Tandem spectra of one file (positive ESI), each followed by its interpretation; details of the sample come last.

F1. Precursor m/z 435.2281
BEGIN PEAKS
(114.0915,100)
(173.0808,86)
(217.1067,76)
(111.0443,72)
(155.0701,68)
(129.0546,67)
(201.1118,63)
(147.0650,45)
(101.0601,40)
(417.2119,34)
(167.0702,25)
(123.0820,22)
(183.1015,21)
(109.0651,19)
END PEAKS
Fragments with one fitting formula: 129.0546 C6H9O3+, 114.0915 C6H12NO+, 111.0443 C6H7O2+, 109.0651 C7H9O+, 101.0601 C5H9O2+. Observed at 3.5 min.

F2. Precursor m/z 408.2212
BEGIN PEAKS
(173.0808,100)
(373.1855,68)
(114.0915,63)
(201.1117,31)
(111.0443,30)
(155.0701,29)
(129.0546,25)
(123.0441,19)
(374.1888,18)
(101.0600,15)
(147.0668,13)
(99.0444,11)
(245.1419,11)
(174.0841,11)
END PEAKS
Ion formula probably C18H34NO9+. A better scan would help confirm this. Estimated probability 0.64. Observed at 3.4 min.
Assigned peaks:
- 99.0444 = C5H7O2+
- 101.0600 = C5H9O2+
- 111.0443 = C6H7O2+
- 123.0441 = C7H7O2+
- 129.0546 = C6H9O3+
- 155.0701 = C8H11O3+
- 173.0808 = C8H13O4+
- 201.1117 = C10H17O4+
- 245.1419 = C15H19NO2+•
- 373.1855 = C18H29O8+ loss of H2O + NH3

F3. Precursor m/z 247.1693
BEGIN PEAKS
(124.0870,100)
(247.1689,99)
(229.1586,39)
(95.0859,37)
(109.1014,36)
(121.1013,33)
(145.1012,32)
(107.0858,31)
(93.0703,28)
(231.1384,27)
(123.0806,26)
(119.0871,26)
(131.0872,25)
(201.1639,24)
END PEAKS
Composition C16H23O2+; not identified further. Estimated probability 1.00. Observed at 3.5 min.
Assigned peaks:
- 93.0703 = C7H9+
- 95.0859 = C7H11+
- 107.0858 = C8H11+
- 109.1014 = C8H13+
- 121.1013 = C9H13+
- 145.1012 = C11H13+
- 201.1639 = C15H21+ loss of CH2O2
- 229.1586 = C16H21O+ loss of H2O
- 231.1384 = C15H19O2+ loss of CH4
- 247.1689 = precursor

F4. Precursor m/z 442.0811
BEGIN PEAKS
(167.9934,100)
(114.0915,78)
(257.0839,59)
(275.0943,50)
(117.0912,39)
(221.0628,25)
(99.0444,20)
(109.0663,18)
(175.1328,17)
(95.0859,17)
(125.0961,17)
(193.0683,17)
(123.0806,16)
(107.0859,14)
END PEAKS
Fragments with one fitting formula: 117.0912 C6H13O2+, 114.0915 C6H12NO+, 107.0859 C8H11+, 99.0444 C5H7O2+, 95.0859 C7H11+. Ranked ion formulas (unconfirmed): C18H20NO10S+ (score 0.15, explains 92%). Observed at 3.5 min.

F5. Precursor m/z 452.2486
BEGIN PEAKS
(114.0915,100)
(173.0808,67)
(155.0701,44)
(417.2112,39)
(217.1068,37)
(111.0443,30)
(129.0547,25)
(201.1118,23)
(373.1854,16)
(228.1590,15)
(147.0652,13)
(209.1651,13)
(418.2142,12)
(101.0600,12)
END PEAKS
Ion formula probably C20H38NO10+. Estimated probability 0.83. Observed at 3.5 min.
Assigned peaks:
- 101.0600 = C5H9O2+
- 111.0443 = C6H7O2+
- 114.0915 = C6H12NO+
- 129.0547 = C6H9O3+
- 147.0652 = C6H11O4+
- 155.0701 = C8H11O3+
- 173.0808 = C8H13O4+
- 201.1118 = C10H17O4+
- 217.1068 = C10H17O5+
- 228.1590 = C12H22NO3+
- 373.1854 = C18H29O8+ loss of C2H9NO2
- 417.2112 = C20H33O9+ loss of H2O + NH3

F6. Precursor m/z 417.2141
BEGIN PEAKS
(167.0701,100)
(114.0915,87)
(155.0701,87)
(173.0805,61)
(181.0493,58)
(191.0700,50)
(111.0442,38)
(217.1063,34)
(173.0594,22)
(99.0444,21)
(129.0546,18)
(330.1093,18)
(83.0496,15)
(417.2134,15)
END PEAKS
Fragments with one fitting formula: 129.0546 C6H9O3+, 114.0915 C6H12NO+, 111.0442 C6H7O2+, 99.0444 C5H7O2+, 83.0496 C5H7O+. Ranked ion formulas (unconfirmed): C19H34N2O6P+ (score 0.12, explains 94%). Observed at 3.5 min.

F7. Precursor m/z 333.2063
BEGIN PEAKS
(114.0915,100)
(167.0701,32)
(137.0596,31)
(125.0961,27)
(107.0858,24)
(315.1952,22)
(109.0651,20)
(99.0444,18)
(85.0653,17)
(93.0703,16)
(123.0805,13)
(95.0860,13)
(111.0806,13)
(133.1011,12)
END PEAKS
C20H29O4+; most likely C20H28O4 as [M+H]+. No structure assigned. Estimated probability 0.72. Observed at 3.4 min.
Assigned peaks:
- 85.0653 = C5H9O+
- 93.0703 = C7H9+
- 95.0860 = C7H11+
- 99.0444 = C5H7O2+
- 107.0858 = C8H11+
- 109.0651 = C7H9O+
- 111.0806 = C7H11O+
- 133.1011 = C10H13+
- 137.0596 = C8H9O2+
- 167.0701 = C9H11O3+
- 315.1952 = C20H27O3+ loss of H2O

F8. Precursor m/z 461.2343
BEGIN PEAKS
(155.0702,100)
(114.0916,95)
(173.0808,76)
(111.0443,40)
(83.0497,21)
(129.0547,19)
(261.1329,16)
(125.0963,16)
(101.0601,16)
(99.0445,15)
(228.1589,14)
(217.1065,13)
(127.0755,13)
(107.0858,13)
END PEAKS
Fragments with one fitting formula: 155.0702 C8H11O3+, 129.0547 C6H9O3+, 127.0755 C7H11O2+, 114.0916 C6H12NO+, 111.0443 C6H7O2+, 107.0858 C8H11+, 101.0601 C5H9O2+, 99.0445 C5H7O2+, 83.0497 C5H7O+. Observed at 3.5 min.

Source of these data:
Study organism: Bike
Instrument: Q Exactive
Study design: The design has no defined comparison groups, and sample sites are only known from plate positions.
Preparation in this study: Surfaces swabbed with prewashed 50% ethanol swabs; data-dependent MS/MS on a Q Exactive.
This injection: extract: 50% ethanol swab; setting: bike and helmet surfaces; material: swab of bike, helmet or lock surface
Dataset: Wide MS Course Human Habitat Group 1
